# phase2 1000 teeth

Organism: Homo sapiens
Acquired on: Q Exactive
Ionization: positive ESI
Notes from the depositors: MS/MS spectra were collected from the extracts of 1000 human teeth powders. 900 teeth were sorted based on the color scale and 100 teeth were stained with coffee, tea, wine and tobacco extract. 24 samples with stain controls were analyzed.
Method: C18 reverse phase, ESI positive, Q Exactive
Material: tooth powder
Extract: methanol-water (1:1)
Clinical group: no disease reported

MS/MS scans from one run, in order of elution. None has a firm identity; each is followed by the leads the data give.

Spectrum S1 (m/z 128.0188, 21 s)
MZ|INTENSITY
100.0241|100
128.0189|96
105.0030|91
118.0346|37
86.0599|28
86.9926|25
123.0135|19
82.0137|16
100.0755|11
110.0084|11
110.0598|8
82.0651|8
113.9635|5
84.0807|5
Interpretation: Probably not a sample metabolite as such: magnesium adduct ion, MgC3H6NO3+.

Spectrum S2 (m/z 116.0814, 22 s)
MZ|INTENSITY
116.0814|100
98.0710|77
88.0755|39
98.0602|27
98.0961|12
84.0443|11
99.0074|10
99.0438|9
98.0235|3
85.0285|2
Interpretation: C4H10N3O+; most likely C4H9N3O as [M+H]+. No structure assigned.

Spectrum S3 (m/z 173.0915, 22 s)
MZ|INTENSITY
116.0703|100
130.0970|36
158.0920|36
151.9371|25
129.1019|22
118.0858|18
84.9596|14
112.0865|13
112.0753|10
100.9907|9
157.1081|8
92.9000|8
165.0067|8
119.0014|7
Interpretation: C7H13N2O3+; most likely C7H12N2O3 as [M+H]+. No structure assigned.
Chance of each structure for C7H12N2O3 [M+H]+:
Glycyl-L-proline, NCC(=O)N1CCCC1C(=O)O: 14%
not listed: 86%
Peak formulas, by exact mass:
112.0753 = C6H10NO+ (CH3NO2 lost)
116.0703 = C5H10NO2+ (C2H3NO lost)
118.0858 = C5H12NO2+ (C2HNO lost)
129.1019 = C6H13N2O+ (CO2 lost)
